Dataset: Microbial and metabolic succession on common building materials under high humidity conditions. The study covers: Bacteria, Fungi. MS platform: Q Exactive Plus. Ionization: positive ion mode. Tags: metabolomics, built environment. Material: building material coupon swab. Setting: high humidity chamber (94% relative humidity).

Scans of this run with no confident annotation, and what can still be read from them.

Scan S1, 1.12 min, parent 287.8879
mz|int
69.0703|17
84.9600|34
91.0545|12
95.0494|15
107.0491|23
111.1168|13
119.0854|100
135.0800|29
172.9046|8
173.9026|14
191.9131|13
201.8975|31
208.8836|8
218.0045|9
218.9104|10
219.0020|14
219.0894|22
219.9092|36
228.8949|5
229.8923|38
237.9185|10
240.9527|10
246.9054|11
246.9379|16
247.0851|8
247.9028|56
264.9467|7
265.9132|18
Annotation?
Small ions: 69.0703 C5H9+. No formula scored well. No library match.

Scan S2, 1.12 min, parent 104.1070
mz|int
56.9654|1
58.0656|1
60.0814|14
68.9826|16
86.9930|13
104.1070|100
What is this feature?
Composition C5H14NO+; not identified further.

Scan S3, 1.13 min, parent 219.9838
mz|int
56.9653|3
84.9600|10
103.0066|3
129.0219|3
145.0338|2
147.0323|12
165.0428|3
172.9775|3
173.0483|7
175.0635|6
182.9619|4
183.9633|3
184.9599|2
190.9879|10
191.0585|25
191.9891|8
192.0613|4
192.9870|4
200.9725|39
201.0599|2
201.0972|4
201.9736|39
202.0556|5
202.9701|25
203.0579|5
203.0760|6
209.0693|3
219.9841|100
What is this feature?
Likely iron adduct ion: FeC6H12O3S+.

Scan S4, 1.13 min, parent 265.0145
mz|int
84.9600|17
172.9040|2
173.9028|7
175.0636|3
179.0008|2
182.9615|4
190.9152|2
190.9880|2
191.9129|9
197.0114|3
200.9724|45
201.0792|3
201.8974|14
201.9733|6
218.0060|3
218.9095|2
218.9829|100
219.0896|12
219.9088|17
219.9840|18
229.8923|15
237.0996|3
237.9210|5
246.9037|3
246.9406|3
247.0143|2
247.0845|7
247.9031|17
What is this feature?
Likely inorganic or metal-containing ion.

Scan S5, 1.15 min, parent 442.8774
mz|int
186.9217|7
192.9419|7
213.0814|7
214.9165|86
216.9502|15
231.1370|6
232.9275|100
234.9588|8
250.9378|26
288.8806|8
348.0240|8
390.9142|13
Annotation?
Likely inorganic or metal-containing ion.

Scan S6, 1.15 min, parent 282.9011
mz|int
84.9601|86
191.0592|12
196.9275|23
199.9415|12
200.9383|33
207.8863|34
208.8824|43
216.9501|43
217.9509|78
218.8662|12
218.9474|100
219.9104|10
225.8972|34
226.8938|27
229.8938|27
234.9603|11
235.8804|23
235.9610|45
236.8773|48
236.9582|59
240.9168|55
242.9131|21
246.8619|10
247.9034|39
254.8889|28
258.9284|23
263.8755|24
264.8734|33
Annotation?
Likely inorganic or metal-containing ion.

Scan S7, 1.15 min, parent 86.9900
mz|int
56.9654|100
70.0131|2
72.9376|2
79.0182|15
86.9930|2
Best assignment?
Likely inorganic or metal-containing ion.

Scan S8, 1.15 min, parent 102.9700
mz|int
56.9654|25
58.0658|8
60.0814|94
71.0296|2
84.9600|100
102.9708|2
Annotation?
Mass differences fit H2O to 84.9600, CH2O2 to 56.9654. No formula scored well. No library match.

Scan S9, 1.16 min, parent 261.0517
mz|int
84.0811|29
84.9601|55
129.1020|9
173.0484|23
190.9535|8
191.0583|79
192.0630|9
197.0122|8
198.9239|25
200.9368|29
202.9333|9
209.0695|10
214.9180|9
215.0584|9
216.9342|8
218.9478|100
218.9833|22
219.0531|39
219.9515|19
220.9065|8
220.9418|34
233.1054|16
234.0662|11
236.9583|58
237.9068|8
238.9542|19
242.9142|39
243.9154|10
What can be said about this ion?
Likely iron adduct ion: FeC8H17N2O4+.

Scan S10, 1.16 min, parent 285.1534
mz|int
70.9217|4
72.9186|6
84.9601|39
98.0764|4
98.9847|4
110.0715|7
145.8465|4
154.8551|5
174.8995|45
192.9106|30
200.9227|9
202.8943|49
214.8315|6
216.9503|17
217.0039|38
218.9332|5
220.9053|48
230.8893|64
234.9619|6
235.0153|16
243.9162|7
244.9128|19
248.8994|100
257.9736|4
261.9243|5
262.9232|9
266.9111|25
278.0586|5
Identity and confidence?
Likely inorganic or metal-containing ion.

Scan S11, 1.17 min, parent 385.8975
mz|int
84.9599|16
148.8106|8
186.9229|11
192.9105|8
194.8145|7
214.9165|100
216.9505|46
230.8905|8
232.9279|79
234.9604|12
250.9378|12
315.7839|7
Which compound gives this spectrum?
Likely inorganic or metal-containing ion.

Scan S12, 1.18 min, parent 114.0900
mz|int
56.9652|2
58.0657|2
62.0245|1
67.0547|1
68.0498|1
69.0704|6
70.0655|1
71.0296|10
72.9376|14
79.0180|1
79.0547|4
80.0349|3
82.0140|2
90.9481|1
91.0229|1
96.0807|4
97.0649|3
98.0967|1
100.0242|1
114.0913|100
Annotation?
Likely formula C6H11NO ([M+H]+, ion C6H12NO+).

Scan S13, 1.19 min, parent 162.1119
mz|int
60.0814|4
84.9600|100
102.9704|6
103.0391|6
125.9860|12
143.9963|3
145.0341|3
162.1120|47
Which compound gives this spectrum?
Composition C7H16NO3+; not identified further. Much of the strong signal is not assigned to this ion.

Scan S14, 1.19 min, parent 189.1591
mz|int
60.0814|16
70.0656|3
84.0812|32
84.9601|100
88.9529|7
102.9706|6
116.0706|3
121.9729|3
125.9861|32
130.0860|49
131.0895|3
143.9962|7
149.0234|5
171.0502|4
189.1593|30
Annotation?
Composition C9H21N2O2+; not identified further.

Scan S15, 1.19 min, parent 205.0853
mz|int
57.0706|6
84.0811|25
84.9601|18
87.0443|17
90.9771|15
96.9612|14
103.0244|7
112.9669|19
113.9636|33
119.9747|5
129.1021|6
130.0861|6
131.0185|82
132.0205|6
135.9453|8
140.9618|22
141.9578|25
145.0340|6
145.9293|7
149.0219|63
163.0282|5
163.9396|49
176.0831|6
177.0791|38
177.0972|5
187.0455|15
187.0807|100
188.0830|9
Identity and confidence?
Small ions: 130.0861 C6H12NO2+, 129.1021 C6H13N2O+, 87.0443 C4H7O2+, 84.0811 C5H10N+, 57.0706 C4H9+. Often a marker: 84.0811 (lysine or pipecolate immonium); isomers are possible. No formula scored well. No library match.
